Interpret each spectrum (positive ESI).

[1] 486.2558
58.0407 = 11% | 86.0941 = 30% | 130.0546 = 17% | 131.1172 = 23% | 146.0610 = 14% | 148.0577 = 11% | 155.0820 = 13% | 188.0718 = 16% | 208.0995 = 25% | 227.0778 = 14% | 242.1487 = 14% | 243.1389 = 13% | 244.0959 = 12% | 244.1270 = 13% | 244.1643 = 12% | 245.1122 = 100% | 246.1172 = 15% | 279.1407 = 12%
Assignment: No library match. No formula scored well. It comes off at 147 s.

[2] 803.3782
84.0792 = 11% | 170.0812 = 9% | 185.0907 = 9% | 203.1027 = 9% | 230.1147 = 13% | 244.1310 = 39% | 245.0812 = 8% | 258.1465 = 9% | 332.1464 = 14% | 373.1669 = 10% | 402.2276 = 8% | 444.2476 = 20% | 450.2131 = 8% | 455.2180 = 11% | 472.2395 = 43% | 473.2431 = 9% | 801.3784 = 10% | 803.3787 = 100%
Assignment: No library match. No formula scored well. Fragments with one fitting formula: 84.0792 C5H10N+. It comes off at 164 s.

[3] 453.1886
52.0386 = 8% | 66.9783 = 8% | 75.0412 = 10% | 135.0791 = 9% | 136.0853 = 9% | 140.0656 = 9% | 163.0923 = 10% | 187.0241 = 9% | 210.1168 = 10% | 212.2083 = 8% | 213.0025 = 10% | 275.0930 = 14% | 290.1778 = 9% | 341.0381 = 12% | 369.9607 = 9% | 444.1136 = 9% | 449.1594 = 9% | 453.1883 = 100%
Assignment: Tentative composition C24H30NaO7+. This ion alone may not settle the call. It comes off at 349 s.

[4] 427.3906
95.0929 = 8% | 97.1020 = 7% "C7H13+" | 109.0992 = 7% | 145.0501 = 8% | 163.1154 = 8% | 184.9179 = 7% | 192.0821 = 8% | 202.1118 = 8% | 225.9030 = 10% | 239.7271 = 7% | 253.0470 = 7% | 265.0543 = 7% | 270.9218 = 8% | 302.0582 = 7% | 314.9664 = 7% | 324.2831 = 12% | 324.3250 = 100% "C21H42NO+" | 325.3282 = 30%
Assignment: Tentative composition C25H51N2O3+. It comes off at 444 s.
Possible structures for C25H50N2O3 [M+H]+ (probability): 0.38 carboxymethyl-dimethyl-[3-(octadecanoylamino)propyl]azanium, CCCCCCCCCCCCCCCCCC(=O)NCCC[N+](C)(C)CC(=O)[O-]; 0.05 CC(C)CCCCCCCCCCCCCCC(=O)NCCC[N+](C)(C)CC(=O)[O-]; 0.57 other

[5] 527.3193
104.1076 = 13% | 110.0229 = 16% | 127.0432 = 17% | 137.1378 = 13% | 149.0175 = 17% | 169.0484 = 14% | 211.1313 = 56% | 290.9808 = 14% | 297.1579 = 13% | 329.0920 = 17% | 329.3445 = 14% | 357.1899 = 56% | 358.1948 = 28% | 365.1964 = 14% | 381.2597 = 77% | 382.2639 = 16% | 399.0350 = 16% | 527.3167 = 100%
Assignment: [M+Na]+ of C26H48O9; probably Rha-C10-C10, CCCCCCCC(CC(=O)O)OC(=O)CC(CCCCCCC)OC1OC(C)C(O)C(O)C1O or a near isomer. It comes off at 445 s.

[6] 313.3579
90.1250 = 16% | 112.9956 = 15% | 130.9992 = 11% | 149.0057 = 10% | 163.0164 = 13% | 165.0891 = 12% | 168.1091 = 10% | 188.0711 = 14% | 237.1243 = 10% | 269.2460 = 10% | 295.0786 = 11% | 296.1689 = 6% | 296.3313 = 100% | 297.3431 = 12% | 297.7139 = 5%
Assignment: Tentative composition C20H45N2+. Some main peaks are unassigned, so the spectrum may be mixed. It comes off at 456 s.

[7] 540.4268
101.0193 = 11% | 102.0897 = 13% "C5H12NO+" | 109.1012 = 10% "C8H13+" | 121.0107 = 14% | 123.1158 = 13% "C9H15+" | 173.0941 = 12% "C12H13O+" | 175.1507 = 13% | 181.0588 = 10% | 187.1111 = 12% "C13H15O+" | 216.1679 = 11% | 242.0812 = 13% | 283.2627 = 42% "C18H35O2+" | 284.2722 = 11% | 300.2921 = 11% | 340.3197 = 100% "C21H42NO2+" | 341.3265 = 19% | 536.7795 = 12% | 540.4213 = 28% "precursor"
Assignment: Tentative composition C31H58NO6+. It comes off at 468 s.

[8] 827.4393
175.0350 = 3% | 301.1122 = 6% "C10H21O10+" | 302.1203 = 5% | 365.1985 = 3% | 366.1991 = 5% | 371.6721 = 4% | 387.0898 = 4% | 425.2154 = 100% | 425.3018 = 7% | 425.3346 = 3% | 426.2168 = 21% | 426.2786 = 4% | 427.2193 = 6% | 523.4708 = 16% | 523.5561 = 4% | 524.4750 = 9% | 576.3848 = 4% | 823.5668 = 5%
Assignment: Tentative composition C40H68NaO16+. This scan alone may not settle the call. It comes off at 476 s.

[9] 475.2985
61.8873 = 9% | 117.9234 = 9% | 125.0993 = 11% | 229.2831 = 11% | 247.2995 = 10% | 251.0468 = 100% | 251.2731 = 11% "C18H35+" | 252.0505 = 15% | 252.0855 = 12% | 269.0557 = 14% | 273.2765 = 12% | 281.2471 = 10% | 307.1091 = 80% "C16H20O4P+" | 308.1140 = 28% | 357.9283 = 10% | 362.8495 = 10% | 363.1720 = 79% "C20H28O4P+" | 450.2943 = 9%
Assignment: Tentative composition C28H44O4P+. It comes off at 499 s.
Possible structures for C28H43O4P [M+H]+ (probability): 0.20 CC(C)(C)CC(C)(C)c1ccc(OP(=O)(O)Oc2ccc(C(C)(C)CC(C)(C)C)cc2)cc1; 0.05 bis(4-tert-butylphenyl) 2-ethylhexyl phosphate, CCCCC(CC)COP(=O)(Oc1ccc(C(C)(C)C)cc1)Oc1ccc(C(C)(C)C)cc1; 0.04 bis(2,4-ditert-butylphenyl) hydrogen phosphate, CC(C)(C)c1ccc(OP(=O)(O)Oc2ccc(C(C)(C)C)cc2C(C)(C)C)c(C(C)(C)C)c1; 0.04 bis(4-octylphenyl) hydrogen phosphate, CCCCCCCCc1ccc(OP(=O)(O)Oc2ccc(CCCCCCCC)cc2)cc1; 0.67 other

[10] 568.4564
123.1166 = 16% "C9H15+" | 137.1215 = 11% | 173.0287 = 11% | 242.1492 = 9% | 274.1377 = 11% | 284.3088 = 14% | 311.2964 = 26% | 312.2931 = 10% | 313.3559 = 11% | 314.2891 = 9% | 328.3209 = 26% "C20H42NO2+" | 335.2624 = 9% | 368.3522 = 100% "C23H46NO2+" | 368.3986 = 9% | 368.4329 = 11% | 369.3570 = 16% | 461.8535 = 9% | 568.4539 = 20% "precursor"
Assignment: C33H62NO6+; most likely C33H61NO6 as [M+H]+. No structure assigned. This scan alone may not settle the call. It comes off at 511 s.
Possible structures for C33H61NO6 [M+H]+ (probability): 0.18 CCCCCCCCCCCCCCCCCC(=O)OCCN1C(C)(C)CC(OC(=O)CCC(=O)O)CC1(C)C (in silico); 0.82 other

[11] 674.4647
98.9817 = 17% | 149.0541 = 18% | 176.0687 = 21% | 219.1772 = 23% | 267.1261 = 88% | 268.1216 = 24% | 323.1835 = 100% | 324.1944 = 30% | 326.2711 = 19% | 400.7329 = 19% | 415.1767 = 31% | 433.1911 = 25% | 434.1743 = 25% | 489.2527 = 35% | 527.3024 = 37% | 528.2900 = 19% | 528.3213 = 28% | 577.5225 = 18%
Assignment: Tentative composition C39H64NO8+. This ion alone may not settle the call. Some main peaks are unassigned, so the spectrum may be mixed. It comes off at 512 s.

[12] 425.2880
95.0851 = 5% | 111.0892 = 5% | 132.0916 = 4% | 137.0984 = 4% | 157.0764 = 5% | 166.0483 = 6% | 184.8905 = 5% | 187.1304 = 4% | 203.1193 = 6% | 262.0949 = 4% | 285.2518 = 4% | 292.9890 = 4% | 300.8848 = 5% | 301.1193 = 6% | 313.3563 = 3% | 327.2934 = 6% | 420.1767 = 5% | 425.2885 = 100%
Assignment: Tentative composition C22H42NaO6+. This scan alone may not settle the call. It comes off at 515 s.

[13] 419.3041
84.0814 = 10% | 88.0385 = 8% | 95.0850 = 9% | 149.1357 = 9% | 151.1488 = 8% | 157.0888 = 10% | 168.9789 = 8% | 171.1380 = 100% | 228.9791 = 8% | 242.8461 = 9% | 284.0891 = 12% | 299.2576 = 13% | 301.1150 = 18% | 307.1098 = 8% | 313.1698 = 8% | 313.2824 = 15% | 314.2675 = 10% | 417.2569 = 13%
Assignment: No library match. No formula scored well. Fragments with one fitting formula: 151.1488 C11H19+, 95.0850 C7H11+, 88.0385 C3H6NO2+, 84.0814 C5H10N+. It comes off at 515 s.

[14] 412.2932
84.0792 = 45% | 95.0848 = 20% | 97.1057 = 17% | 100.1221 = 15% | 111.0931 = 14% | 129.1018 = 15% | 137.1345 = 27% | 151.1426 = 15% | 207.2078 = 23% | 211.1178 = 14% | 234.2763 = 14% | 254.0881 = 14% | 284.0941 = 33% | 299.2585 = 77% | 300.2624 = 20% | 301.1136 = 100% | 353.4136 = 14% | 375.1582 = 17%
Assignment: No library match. No formula scored well. Fragments with one fitting formula: 84.0792 C5H10N+. It comes off at 525 s.

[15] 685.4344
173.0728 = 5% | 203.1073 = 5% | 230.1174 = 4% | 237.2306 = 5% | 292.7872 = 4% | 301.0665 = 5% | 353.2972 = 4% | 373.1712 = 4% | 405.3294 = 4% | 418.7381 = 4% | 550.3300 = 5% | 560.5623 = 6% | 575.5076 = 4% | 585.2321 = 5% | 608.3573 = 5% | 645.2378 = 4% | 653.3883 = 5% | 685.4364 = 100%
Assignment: Composition C42H63NaO4P+; not identified further. This ion alone may not settle the call. It comes off at 539 s.

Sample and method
Source given for the study: Homo sapiens
Acquired on: maXis
Preparation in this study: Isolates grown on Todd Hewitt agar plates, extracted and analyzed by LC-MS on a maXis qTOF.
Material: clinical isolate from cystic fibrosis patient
Medium: Todd Hewitt agar
Dataset: CF Strains Todd Hewitt Agar
